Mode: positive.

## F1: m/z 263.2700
104.993 35
132.139 999 C7H18NO+
146.154 23
Best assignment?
Tentative composition C14H35N2O2+. Retention time: 25.7 min.

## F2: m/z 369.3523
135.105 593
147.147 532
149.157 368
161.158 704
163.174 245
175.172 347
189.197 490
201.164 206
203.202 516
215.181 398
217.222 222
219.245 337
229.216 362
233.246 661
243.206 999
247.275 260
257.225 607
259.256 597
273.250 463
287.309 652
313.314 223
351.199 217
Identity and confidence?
Tentative composition C27H45+. This scan alone may not settle the call. Some main peaks are unassigned, so the spectrum may be mixed. Retention time: 25.7 min.

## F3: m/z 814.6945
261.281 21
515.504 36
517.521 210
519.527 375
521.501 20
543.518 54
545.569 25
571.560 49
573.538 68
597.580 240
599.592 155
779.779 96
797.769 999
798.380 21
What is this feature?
Tentative composition C51H92NO6+. This scan alone may not settle the call. Some main peaks are unassigned, so the spectrum may be mixed. Retention time: 25.7 min.

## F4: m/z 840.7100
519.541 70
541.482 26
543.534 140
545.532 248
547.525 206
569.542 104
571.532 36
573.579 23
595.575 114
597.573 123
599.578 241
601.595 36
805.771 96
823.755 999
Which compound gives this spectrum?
Tentative composition C53H94NO6+. Retention time: 25.9 min.

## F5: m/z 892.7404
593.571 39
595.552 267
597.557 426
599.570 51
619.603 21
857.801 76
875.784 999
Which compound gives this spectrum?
Tentative composition C57H98NO6+. This scan alone may not settle the call. Some main peaks are unassigned, so the spectrum may be mixed. Retention time: 26.0 min.

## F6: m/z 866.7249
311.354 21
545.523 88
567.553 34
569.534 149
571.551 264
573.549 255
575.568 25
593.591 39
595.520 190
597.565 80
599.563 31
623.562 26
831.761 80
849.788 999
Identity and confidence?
Tentative composition C55H96NO6+. Some main peaks are unassigned, so the spectrum may be mixed. Retention time: 26.0 min.

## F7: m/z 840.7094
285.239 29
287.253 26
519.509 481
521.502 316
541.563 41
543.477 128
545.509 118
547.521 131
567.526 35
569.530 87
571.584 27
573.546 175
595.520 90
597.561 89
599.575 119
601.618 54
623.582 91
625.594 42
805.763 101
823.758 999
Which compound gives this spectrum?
Tentative composition C53H94NO6+. Retention time: 26.0 min.

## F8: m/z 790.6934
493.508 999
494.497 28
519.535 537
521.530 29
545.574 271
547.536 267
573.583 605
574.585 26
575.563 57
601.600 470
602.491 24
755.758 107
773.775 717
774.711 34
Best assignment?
Composition C49H92NO6+; not identified further. This scan alone may not settle the call. Retention time: 26.1 min.

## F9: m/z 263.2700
104.993 27
132.139 999 C7H18NO+
Annotation?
Tentative composition C14H35N2O2+. Retention time: 26.1 min.

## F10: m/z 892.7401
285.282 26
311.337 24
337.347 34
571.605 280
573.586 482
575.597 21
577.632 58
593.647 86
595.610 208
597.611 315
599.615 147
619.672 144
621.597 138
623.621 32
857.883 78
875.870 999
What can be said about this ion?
Tentative composition C57H98NO6+. Retention time: 26.2 min.

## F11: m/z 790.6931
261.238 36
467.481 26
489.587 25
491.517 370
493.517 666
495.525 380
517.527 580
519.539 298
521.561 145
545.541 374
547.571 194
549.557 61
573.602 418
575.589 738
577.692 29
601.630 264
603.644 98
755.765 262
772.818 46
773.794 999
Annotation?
Tentative composition C49H92NO6+. This scan alone may not settle the call. Retention time: 26.2 min.

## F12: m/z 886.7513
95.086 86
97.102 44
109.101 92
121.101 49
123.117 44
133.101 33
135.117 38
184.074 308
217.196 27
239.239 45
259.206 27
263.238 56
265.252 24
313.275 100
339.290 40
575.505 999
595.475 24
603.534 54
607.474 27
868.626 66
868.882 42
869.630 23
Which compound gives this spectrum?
Low-mass fragments fit 109.101 C8H13+, 95.086 C7H11+. Retention time: 26.3 min.

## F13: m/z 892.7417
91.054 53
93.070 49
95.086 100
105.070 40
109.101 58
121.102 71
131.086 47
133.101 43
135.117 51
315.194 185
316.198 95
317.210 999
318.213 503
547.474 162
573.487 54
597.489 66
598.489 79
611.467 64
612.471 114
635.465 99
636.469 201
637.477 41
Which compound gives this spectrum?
Tentative composition C57H98NO6+. This scan alone may not settle the call. Retention time: 26.4 min.

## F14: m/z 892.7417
285.289 35
293.255 34
311.270 70
317.240 70
337.329 27
545.543 49
547.526 999 C40H67+
571.554 173
573.553 350
577.591 29
591.639 30
593.561 64
595.523 139
597.556 108
599.582 39
619.582 154 C44H75O+
621.546 117 C39H73O5+
623.571 32
635.552 29
647.578 133 C45H75O2+
857.839 58
875.803 722
What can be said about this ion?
Tentative composition C57H98NO6+. Retention time: 26.4 min.

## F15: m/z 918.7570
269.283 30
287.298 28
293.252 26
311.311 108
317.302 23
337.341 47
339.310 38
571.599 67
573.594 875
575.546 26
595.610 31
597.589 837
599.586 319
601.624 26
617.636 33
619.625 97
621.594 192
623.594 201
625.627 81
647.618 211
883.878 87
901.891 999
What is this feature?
Tentative composition C59H100NO6+. Retention time: 26.4 min.

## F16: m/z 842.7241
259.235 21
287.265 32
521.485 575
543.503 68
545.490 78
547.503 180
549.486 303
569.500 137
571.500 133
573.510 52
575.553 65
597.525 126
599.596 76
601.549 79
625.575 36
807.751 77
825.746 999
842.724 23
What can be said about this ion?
Tentative composition C53H96NO6+. Retention time: 26.5 min.

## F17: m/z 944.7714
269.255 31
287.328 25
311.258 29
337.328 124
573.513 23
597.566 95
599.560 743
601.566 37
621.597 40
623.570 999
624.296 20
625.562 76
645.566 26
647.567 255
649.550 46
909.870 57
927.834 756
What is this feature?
Tentative composition C61H102NO6+. This scan alone may not settle the call. Some main peaks are unassigned, so the spectrum may be mixed. Retention time: 26.5 min.

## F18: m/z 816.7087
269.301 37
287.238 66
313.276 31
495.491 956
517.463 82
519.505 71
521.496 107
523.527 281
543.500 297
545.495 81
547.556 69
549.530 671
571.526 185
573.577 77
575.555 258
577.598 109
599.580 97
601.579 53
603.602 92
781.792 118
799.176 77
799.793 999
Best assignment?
Tentative composition C51H94NO6+. Retention time: 26.5 min.

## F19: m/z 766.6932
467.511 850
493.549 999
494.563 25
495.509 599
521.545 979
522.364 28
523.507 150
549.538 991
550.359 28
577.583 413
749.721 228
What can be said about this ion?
Composition C47H92NO6+; not identified further. This scan alone may not settle the call. Some main peaks are unassigned, so the spectrum may be mixed. Retention time: 26.6 min.

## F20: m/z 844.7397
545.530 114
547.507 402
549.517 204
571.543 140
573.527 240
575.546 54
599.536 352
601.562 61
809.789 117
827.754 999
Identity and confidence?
Composition C53H98NO6+; not identified further. This scan alone may not settle the call. Retention time: 26.8 min.

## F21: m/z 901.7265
95.086 22 C7H11+
109.102 14
121.102 10
123.117 12
135.117 10
245.228 7
263.238 30 C18H31O+
303.231 20 C18H32NaO2+
597.492 20 C39H65O4+
598.491 7
599.507 252 C39H67O4+
600.510 80
601.521 26
602.523 8
619.474 31
620.472 9
621.488 353
622.492 120
623.503 35
624.505 9
901.730 999 C57H98NaO6+ (precursor)
What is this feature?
Tentative composition C57H98NaO6+. Retention time: 26.9 min.

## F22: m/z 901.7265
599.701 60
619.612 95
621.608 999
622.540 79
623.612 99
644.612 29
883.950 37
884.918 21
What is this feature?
Composition C57H98NaO6+; not identified further. This scan alone may not settle the call. Retention time: 26.9 min.

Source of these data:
Acquired on: LTQ Velos ETD
Run type: pooled QC
Method: LC-MS/MS lipidomics positive mode
Study: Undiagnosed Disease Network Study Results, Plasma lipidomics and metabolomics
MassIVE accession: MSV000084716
